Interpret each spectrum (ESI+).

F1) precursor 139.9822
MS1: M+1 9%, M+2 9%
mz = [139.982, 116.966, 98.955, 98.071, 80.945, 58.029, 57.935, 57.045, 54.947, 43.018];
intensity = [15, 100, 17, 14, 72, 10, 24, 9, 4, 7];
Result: Likely inorganic or metal-containing ion. Confidence 0.80. Eluted at 15.0 min. Energy setting: 35.

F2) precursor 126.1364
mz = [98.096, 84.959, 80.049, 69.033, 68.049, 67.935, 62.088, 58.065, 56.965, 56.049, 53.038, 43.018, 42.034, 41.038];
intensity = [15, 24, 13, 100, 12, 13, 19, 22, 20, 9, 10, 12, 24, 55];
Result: Unassigned. The spectrum may be mixed. Eluted at 15.0 min. Energy setting: 35.

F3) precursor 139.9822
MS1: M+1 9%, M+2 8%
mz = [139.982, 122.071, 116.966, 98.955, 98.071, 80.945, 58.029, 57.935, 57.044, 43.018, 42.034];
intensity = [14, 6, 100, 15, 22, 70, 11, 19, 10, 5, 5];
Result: Likely inorganic or metal-containing ion. Confidence 0.80. Eluted at 15.0 min. Energy setting: 35.

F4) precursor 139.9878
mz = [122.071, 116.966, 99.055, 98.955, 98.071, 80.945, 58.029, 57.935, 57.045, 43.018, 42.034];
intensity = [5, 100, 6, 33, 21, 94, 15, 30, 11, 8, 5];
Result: Likely inorganic or metal-containing ion. Confidence 0.80. The spectrum may be mixed. Eluted at 15.0 min. Energy setting: 35.

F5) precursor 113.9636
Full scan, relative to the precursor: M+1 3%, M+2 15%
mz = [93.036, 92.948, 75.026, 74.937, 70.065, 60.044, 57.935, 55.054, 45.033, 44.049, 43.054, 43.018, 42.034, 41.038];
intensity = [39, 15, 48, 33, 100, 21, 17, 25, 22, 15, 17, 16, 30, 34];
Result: No annotation. Eluted at 15.0 min. Energy setting: 35.

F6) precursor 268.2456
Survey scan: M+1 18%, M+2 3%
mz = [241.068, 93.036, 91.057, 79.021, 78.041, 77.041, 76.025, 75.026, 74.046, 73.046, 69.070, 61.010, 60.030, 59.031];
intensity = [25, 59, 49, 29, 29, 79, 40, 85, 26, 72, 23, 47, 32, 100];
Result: Not annotated. Eluted at 15.0 min. Energy setting: 35.

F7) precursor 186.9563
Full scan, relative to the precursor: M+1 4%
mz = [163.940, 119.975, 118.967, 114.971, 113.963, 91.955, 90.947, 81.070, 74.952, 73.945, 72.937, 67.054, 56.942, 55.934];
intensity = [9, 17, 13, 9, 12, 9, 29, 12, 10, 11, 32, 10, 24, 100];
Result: Likely inorganic or metal-containing ion. Confidence 0.80. Eluted at 15.0 min. Energy setting: 35.

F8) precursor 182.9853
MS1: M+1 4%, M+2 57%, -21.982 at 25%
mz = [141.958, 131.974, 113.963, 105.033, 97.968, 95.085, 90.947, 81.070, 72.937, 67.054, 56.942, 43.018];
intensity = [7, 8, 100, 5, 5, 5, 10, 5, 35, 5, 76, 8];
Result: Likely inorganic or metal-containing ion. This scan alone may not settle the call. Confidence 0.78. Eluted at 15.0 min. Energy setting: 35.

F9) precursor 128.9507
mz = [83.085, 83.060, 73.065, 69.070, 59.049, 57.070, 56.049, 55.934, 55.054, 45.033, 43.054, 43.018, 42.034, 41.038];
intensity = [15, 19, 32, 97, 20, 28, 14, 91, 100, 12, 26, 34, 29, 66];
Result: Best ion formula, uncertain: C2H3Cl2O2+. This spectrum alone may not be enough to confirm it. Some main peaks are unassigned, so the spectrum may be mixed. Eluted at 15.0 min. Energy setting: 35.

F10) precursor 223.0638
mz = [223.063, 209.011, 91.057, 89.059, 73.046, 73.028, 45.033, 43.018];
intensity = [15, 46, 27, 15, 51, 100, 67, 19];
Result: Likely metal adduct ion. This scan alone may not settle the call. Confidence 0.90. Eluted at 14.9 min. Energy setting: 35.

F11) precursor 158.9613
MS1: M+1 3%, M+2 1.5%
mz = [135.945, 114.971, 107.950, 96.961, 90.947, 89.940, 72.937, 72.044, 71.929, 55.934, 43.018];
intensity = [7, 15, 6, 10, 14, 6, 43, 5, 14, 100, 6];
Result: Likely inorganic or metal-containing ion. Confidence 0.80. Eluted at 15.0 min. Energy setting: 35.

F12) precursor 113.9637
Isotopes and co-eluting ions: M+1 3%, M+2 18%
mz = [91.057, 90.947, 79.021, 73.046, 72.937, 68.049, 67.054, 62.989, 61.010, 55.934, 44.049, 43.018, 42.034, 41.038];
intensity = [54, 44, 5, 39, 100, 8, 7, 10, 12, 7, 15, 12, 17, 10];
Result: No confident match or formula. Eluted at 15.0 min. Energy setting: 35.

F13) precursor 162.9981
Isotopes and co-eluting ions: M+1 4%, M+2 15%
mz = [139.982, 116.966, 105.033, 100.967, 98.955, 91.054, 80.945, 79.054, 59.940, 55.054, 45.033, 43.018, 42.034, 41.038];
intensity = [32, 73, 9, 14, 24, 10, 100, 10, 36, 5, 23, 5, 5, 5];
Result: Likely inorganic or metal-containing ion. Confidence 0.80. Eluted at 15.0 min. Energy setting: 35.

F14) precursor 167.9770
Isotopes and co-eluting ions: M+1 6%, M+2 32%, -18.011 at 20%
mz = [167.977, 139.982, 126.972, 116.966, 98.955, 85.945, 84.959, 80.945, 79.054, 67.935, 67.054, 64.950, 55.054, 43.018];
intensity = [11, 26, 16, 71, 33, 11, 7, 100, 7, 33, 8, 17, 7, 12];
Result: Likely inorganic or metal-containing ion. Confidence 0.80. Eluted at 15.0 min. Energy setting: 35.

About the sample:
Species: Homo sapiens
Acquired on: Thermo Orbitrap Fusion Lumos Tribrid
Study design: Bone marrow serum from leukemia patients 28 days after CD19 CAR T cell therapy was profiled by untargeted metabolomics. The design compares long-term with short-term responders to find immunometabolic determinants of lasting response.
Time: day 28 after CAR T infusion
Material: bone marrow serum
Clinical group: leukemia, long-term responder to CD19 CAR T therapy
Treatment: CD19 CAR T cell therapy
Method: reversed-phase positive
Study: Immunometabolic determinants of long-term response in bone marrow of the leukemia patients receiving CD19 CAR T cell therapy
